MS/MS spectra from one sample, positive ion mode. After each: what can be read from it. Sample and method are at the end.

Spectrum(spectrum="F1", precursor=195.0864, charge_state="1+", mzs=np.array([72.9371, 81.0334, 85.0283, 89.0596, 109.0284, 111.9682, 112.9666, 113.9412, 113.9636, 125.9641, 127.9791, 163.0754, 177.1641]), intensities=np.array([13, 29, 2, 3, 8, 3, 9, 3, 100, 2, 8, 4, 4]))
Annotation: The ion is C7H15O6+. Much of the strong signal is not assigned to this ion. Retention 673 s.

Spectrum(spectrum="F2", precursor=285.1117, charge_state="1+", mzs=np.array([137.0596, 138.0630, 149.0596, 161.0596]), intensities=np.array([100, 4, 10, 10]), annotation=["C8H9O2+ loss of C9H8O2", "", "C9H9O2+ loss of C8H8O2", "C10H9O2+ loss of C7H8O2"])
Annotation: [M+H]+ of C17H16O4; a weak lead is 3,9-Dimethoxypterocarpan, COc1ccc2c(c1)OC1c3ccc(OC)cc3OCC21 or something close to it. Class: Isoflavonoids. Confidence 0.68. Retention 645 s.

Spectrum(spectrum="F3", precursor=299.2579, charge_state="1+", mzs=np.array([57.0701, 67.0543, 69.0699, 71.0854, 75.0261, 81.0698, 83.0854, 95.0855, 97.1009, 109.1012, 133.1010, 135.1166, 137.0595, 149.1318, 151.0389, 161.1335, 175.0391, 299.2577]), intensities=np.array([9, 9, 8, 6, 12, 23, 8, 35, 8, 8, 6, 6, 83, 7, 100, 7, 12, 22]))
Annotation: Likely formula C18H34O3 ([M+H]+, ion C18H35O3+). Retention 647 s.

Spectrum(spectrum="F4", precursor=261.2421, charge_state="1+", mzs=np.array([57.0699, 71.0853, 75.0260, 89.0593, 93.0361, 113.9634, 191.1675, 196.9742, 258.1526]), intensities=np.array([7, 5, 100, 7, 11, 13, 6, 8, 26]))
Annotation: Tentative composition C15H33O3+. The call may need more than this one scan. Much of the strong signal is not assigned to this ion. Retention 677 s.

Spectrum(spectrum="F5", precursor=387.0640, charge_state="1+", mzs=np.array([106.0649, 162.8851, 224.1105, 260.1620, 368.4187, 369.0534, 387.0653]), intensities=np.array([13, 8, 7, 9, 10, 74, 100]), annotation=["C7H8N+", "", "", "", "", "C18H13N2O5S+ loss of H2O", "C18H15N2O6S+ precursor"])
Annotation: Likely formula C18H14N2O6S ([M+H]+, ion C18H15N2O6S+). A better scan would help confirm this. Confidence 0.91. Retention 689 s.
Possible structures for C18H14N2O6S [M+H]+ (probability): Cc1ccc(N=Nc2c(O)c(C(=O)O)cc3ccccc23)c(S(=O)(=O)O)c1, p=0.41; Cc1ccccc1N=Nc1c(O)c(C(=O)O)cc2cc(S(=O)(=O)O)ccc12 (in silico), p=0.06; something else, p=0.53

Spectrum(spectrum="F6", precursor=195.0864, charge_state="1+", mzs=np.array([50.9656, 54.0607, 55.9291, 72.9370, 76.9771, 79.9130, 81.0334, 89.0594, 90.9527, 108.9610, 109.0283, 113.9636, 127.9785, 163.0753, 177.1631]), intensities=np.array([2, 3, 2, 6, 2, 3, 74, 15, 3, 3, 13, 100, 5, 4, 3]), annotation=["", "", "", "", "", "", "C5H5O+ loss of C2H10O5", "C4H9O2+ loss of C3H6O4", "", "", "C6H5O2+ loss of CH10O4", "", "", "", ""])
Annotation: The ion is C7H15O6+. Class: Organooxygen compounds. Confidence 1.00. Retention 728 s.

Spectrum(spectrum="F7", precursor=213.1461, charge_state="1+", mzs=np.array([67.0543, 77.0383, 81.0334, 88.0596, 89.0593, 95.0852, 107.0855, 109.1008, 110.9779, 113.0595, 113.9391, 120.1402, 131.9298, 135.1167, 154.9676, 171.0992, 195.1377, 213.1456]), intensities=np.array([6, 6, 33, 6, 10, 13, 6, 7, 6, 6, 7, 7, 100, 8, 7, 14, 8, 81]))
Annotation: The ion is C10H22NaO3+. Another ion of the same compound would help confirm this. Retention 687 s.

Spectrum(spectrum="F8", precursor=316.2475, charge_state="1+", mzs=np.array([67.0541, 75.0258, 87.0441, 105.0330, 106.0858, 107.0489, 116.0705, 117.0738, 134.0807, 135.0439, 149.0596, 150.0632, 163.0390, 179.0703, 187.1113, 188.1155, 257.0798, 298.2548]), intensities=np.array([4, 4, 4, 5, 6, 5, 100, 4, 6, 34, 57, 12, 7, 6, 55, 5, 4, 52]), annotation=["", "", "", "C7H5O+", "C4H12NO2+", "C7H7O+", "C5H10NO2+", "", "C5H12NO3+ loss of C12H22O", "C8H7O2+ loss of C9H27NO2", "C9H9O2+ loss of C8H25NO2", "", "", "", "", "", "", ""])
Annotation: Tentative composition C17H34NO4+. Confidence 0.80. Retention 658 s.

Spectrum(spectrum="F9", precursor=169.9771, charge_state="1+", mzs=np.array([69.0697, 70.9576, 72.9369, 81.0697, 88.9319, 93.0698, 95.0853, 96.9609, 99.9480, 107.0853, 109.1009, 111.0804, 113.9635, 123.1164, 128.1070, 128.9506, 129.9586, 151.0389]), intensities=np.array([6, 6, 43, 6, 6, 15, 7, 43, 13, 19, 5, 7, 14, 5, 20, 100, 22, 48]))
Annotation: Likely iron adduct ion: FeC4H6N2O2+. Confidence 0.97. Retention 651 s.

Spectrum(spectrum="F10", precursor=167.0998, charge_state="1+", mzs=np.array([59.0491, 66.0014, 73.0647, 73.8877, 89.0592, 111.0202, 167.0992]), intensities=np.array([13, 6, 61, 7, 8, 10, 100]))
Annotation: No confident match or formula. Retention 740 s.

Spectrum(spectrum="F11", precursor=171.1490, charge_state="1+", mzs=np.array([63.0714, 72.0443, 83.0854, 89.0708, 107.0856, 111.9158, 171.1491]), intensities=np.array([2, 32, 3, 48, 2, 2, 100]), annotation=["", "C3H6NO+ loss of C6H13N", "C6H11+ loss of C3H8N2O", "C3H9N2O+ loss of C6H10", "C8H11+ loss of CH8N2O", "", "C9H19N2O+ precursor"])
Annotation: Likely formula C9H18N2O ([M+H]+, ion C9H19N2O+). Confidence 0.89. Retention 720 s.
Possible structures for C9H18N2O [M+H]+ (probability): 3-Cyclohexyl-1,1-dimethylurea, CN(C)C(=O)NC1CCCCC1, p=0.14; something else, p=0.86

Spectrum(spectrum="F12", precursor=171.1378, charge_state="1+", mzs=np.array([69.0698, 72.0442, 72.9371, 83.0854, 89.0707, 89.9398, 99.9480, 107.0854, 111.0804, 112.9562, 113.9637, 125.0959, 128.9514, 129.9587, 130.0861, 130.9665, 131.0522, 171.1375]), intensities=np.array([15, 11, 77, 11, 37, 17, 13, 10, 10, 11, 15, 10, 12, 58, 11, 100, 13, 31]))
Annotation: Likely formula C10H18O2 ([M+H]+, ion C10H19O2+). Much of the strong signal is not assigned to this ion. Retention 649 s.

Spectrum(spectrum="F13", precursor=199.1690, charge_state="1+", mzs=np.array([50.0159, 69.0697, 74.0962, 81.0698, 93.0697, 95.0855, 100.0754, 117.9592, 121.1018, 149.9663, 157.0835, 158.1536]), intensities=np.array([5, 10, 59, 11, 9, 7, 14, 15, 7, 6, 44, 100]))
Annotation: Likely formula C12H22O2 ([M+H]+, ion C12H23O2+). Much of the strong signal is not assigned to this ion. Retention 722 s.

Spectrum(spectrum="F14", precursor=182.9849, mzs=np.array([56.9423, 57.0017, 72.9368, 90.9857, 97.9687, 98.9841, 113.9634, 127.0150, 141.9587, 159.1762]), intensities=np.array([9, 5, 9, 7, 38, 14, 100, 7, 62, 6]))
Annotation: Reads as inorganic or metal-containing ion. Confidence 0.80. Retention 763 s.

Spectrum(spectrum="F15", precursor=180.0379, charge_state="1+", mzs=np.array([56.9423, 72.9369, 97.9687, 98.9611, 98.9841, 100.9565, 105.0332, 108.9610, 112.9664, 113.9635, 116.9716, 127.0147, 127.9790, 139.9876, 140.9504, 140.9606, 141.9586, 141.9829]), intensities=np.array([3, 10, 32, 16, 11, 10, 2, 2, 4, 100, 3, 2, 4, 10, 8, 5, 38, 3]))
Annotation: Reads as inorganic or metal-containing ion. Confidence 0.80. Retention 690 s.

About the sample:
Organisms in the study include: Aspergillaceae sp., Meruliaceae sp.
Acquired on: Q Exactive Plus
Material: unwetted wood shavings
Extract: 50/50 methanol/water
Dataset: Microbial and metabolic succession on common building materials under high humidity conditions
